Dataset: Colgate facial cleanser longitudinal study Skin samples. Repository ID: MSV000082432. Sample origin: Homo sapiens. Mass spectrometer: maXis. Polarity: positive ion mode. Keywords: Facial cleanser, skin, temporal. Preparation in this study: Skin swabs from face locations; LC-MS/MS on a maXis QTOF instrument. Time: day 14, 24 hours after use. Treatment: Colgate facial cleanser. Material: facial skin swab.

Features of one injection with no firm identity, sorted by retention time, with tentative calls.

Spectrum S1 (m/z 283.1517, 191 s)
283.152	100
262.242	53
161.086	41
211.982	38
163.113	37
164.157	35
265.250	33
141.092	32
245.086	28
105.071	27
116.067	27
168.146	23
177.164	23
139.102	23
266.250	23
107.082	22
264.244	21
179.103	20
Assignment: Composition C15H23O5+; not identified further. A better scan would help confirm this. Some main peaks are unassigned, so the spectrum may be mixed.

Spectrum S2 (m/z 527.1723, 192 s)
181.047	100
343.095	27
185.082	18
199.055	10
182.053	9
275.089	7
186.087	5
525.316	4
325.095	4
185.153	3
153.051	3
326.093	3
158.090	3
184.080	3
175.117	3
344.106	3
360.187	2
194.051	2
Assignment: Composition C24H31O13+; not identified further. A better scan would help confirm this. Some main peaks are unassigned, so the spectrum may be mixed.

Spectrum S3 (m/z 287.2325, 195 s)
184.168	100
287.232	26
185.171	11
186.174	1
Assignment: Likely carboxymethyl-dimethyl-[3-(octanoylamino)propyl]azanium, CCCCCCCC(=O)NCCC[N+](C)(C)CC(=O)[O-] (C15H30N2O3, [M+H]+). Estimated probability 0.78.
Chance of each structure for C15H30N2O3 [M+H]+: carboxymethyl-dimethyl-[3-(octanoylamino)propyl]azanium, CCCCCCCC(=O)NCCC[N+](C)(C)CC(=O)[O-]: 78%; other: 22%

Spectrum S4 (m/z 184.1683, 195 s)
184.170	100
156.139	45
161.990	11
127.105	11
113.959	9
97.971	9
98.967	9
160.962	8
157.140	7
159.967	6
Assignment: Composition C11H22NO+; not identified further. A better scan would help confirm this.

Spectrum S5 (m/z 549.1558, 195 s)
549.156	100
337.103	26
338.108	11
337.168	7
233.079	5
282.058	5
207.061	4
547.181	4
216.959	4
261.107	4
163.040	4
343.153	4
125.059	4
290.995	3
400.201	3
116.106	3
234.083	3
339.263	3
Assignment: Best ion formula, uncertain: C24H30NaO13+. Estimated probability 0.58.

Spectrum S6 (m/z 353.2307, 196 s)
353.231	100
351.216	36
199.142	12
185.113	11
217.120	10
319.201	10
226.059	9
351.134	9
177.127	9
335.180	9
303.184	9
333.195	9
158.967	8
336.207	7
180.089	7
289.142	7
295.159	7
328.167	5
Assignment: Best ion formula, uncertain: C20H33O5+. A better scan would help confirm this.

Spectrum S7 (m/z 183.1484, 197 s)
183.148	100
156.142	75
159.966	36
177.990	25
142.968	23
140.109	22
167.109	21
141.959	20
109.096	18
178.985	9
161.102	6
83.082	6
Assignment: Composition C10H19N2O+; not identified further. A better scan would help confirm this. Some main peaks are unassigned, so the spectrum may be mixed.

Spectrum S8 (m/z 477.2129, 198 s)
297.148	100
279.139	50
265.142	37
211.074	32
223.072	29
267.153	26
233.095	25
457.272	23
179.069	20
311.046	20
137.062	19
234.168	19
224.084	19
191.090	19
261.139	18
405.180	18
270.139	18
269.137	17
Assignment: Mass differences fit C6H12O6 to 297.148. Composition C25H33O9+; not identified further. A better scan would help confirm this.
